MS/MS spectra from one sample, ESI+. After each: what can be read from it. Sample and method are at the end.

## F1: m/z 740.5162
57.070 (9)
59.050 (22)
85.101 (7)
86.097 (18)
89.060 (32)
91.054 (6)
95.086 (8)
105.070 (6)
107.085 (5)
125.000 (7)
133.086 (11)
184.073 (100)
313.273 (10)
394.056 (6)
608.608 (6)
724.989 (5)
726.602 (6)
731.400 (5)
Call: Low-mass fragments fit 133.086 C6H13O3+, 107.085 C8H11+, 105.070 C8H9+, 95.086 C7H11+, 91.054 C7H7+, 89.060 C4H9O2+, 86.097 C5H12N+, 85.101 C6H13+, 59.050 C3H7O+, 57.070 C4H9+. Commonly read as 89.060 (polyethylene glycol unit), though other structures fit. No formula scored well. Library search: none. Observed at 6.3 min.

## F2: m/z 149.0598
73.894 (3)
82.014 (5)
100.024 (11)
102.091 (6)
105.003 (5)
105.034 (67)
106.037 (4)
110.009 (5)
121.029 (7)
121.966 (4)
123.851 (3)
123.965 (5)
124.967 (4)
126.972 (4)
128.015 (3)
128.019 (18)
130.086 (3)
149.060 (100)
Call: C9H9O2+; most likely C9H8O2 as [M+H]+. No structure assigned. Confidence 0.89. Observed at 6.4 min.
Annotated peaks: m/z 105.034 C7H5O+; m/z 121.029 C7H5O2+; m/z 149.060 C9H9O2+ precursor
Structure candidates for C9H8O2 [M+H]+, most likely first: Vinyl benzoate, C=COC(=O)c1ccccc1, p=0.32; 4,5-dihydrochromen-8-one, O=C1C=CCC2=C1OC=CC2, p=0.03; not listed, p=0.65

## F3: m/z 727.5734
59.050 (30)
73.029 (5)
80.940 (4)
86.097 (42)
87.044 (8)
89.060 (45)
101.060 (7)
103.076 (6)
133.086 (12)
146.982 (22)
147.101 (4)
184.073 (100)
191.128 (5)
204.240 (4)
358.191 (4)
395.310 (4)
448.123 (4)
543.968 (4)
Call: Tentative composition C39H81N2NaO6P+. This ion alone may not settle the call. Confidence 0.80. Observed at 6.7 min.
Annotated peaks: m/z 59.050 C3H7O+; m/z 73.029 C3H5O2+; m/z 86.097 C5H12N+; m/z 87.044 C4H7O2+; m/z 101.060 C5H9O2+; m/z 103.076 C5H11O2+; m/z 146.982 C2H5NaO4P+; m/z 147.101 C7H15O3+

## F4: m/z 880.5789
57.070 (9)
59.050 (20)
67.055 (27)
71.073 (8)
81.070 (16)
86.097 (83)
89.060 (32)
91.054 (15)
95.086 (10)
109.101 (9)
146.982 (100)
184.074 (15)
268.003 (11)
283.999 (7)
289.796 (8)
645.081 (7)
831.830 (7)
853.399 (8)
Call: Low-mass fragments fit 109.101 C8H13+, 95.086 C7H11+, 91.054 C7H7+, 89.060 C4H9O2+, 86.097 C5H12N+, 81.070 C6H9+, 67.055 C5H7+, 59.050 C3H7O+, 57.070 C4H9+. Commonly read as 89.060 (polyethylene glycol unit), though other structures fit. No formula scored well. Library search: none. Observed at 6.9 min.

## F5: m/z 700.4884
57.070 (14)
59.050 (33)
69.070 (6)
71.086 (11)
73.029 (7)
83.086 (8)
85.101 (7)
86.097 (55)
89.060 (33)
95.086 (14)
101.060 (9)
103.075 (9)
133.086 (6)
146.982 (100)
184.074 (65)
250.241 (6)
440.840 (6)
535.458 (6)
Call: C36H72NNaO8P+; most likely C36H72NO8P as [M+Na]+. No structure assigned. Likely class: Glycerophospholipids. Confidence 0.84. Observed at 6.9 min.
Annotated peaks: m/z 57.070 C4H9+; m/z 59.050 C3H7O+; m/z 69.070 C5H9+; m/z 71.086 C5H11+; m/z 73.029 C3H5O2+; m/z 83.086 C6H11+; m/z 85.101 C6H13+; m/z 86.097 C5H12N+; m/z 95.086 C7H11+; m/z 101.060 C5H9O2+; m/z 103.075 C5H11O2+; m/z 146.982 C2H5NaO4P+

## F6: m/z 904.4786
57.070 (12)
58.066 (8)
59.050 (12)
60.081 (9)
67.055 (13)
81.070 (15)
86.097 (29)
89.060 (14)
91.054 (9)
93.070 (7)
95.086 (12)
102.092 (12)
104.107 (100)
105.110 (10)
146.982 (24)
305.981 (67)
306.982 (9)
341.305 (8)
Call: Low-mass fragments fit 104.107 C5H14NO+, 102.092 C5H12NO+, 95.086 C7H11+, 93.070 C7H9+, 91.054 C7H7+, 89.060 C4H9O2+, 86.097 C5H12N+, 81.070 C6H9+, 67.055 C5H7+, 60.081 C3H10N+, 59.050 C3H7O+, 58.066 C3H8N+, 57.070 C4H9+. Commonly read as 104.107 (choline), 86.097 (leucine or isoleucine immonium), though other structures fit. No formula scored well. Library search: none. Observed at 6.9 min.

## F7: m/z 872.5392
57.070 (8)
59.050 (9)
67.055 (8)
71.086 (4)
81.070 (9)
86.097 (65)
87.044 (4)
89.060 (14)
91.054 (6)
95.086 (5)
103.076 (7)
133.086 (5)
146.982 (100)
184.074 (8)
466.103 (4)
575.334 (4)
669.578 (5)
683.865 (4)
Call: Low-mass fragments fit 103.076 C5H11O2+, 91.054 C7H7+, 89.060 C4H9O2+, 86.097 C5H12N+, 81.070 C6H9+, 67.055 C5H7+, 59.050 C3H7O+, 57.070 C4H9+. No formula scored well. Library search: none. Observed at 7.0 min.

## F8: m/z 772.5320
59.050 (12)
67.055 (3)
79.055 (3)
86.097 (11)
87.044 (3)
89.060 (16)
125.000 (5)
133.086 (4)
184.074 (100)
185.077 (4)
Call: Low-mass fragments fit 89.060 C4H9O2+, 86.097 C5H12N+, 59.050 C3H7O+. Commonly read as 89.060 (polyethylene glycol unit), though other structures fit. No formula scored well. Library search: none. Observed at 7.1 min.

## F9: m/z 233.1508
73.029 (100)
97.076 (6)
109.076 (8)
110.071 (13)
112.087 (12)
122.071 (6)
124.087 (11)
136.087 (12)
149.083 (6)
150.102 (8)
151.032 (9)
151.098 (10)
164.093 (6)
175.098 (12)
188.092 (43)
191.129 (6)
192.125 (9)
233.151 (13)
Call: Composition C11H17N6+; not identified further. This ion alone may not settle the call. Observed at 8.0 min.

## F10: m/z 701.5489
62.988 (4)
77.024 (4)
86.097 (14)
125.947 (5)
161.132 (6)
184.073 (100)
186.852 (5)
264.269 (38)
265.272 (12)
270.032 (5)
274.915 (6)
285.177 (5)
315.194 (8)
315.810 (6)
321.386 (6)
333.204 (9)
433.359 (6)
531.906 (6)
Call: Low-mass fragments fit 161.132 C12H17+, 86.097 C5H12N+. No formula scored well. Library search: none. Observed at 8.0 min.

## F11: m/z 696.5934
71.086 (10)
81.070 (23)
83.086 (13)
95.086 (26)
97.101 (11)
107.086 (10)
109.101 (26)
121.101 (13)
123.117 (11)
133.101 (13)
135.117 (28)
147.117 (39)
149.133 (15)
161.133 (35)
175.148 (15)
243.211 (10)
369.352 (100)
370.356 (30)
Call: C45H78NO4+; most likely C45H74O4 as [M+NH4]+. No structure assigned. Confidence 0.87. Observed at 8.0 min.
Annotated peaks: m/z 71.086 C5H11+; m/z 81.070 C6H9+; m/z 83.086 C6H11+; m/z 95.086 C7H11+; m/z 97.101 C7H13+; m/z 107.086 C8H11+; m/z 109.101 C8H13+; m/z 121.101 C9H13+; m/z 123.117 C9H15+; m/z 133.101 C10H13+; m/z 135.117 C10H15+; m/z 147.117 C11H15+; m/z 149.133 C11H17+; m/z 161.133 C12H17+; m/z 175.148 C13H19+; m/z 243.211 C18H27+; m/z 369.352 C27H45+

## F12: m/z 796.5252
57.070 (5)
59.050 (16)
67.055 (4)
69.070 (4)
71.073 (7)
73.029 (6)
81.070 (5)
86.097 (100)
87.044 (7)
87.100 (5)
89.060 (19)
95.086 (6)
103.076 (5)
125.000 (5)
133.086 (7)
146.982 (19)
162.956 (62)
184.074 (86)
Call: Low-mass fragments fit 133.086 C6H13O3+, 95.086 C7H11+, 89.060 C4H9O2+, 87.044 C4H7O2+, 86.097 C5H12N+, 81.070 C6H9+, 73.029 C3H5O2+. Commonly read as 89.060 (polyethylene glycol unit), though other structures fit. No formula scored well. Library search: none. Observed at 8.2 min.

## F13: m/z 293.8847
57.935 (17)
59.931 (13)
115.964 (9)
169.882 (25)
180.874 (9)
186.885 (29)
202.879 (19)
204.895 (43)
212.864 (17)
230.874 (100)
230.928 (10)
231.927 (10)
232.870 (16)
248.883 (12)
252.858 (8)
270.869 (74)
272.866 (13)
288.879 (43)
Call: Likely inorganic or metal-containing ion. Confidence 0.80. Observed at 8.3 min.

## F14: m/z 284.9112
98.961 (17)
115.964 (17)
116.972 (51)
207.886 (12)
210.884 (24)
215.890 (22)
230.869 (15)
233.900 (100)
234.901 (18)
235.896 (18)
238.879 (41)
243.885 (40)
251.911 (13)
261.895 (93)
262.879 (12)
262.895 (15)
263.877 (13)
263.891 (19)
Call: Likely inorganic or metal-containing ion. Confidence 0.80. Observed at 8.3 min.

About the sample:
Sample origin: Mus musculus
MS platform: Q Exactive
Material: serum
Method: C18 positive mode DDA Q Exactive
Project: Maternal Infant Mouse Antibiotics
Repository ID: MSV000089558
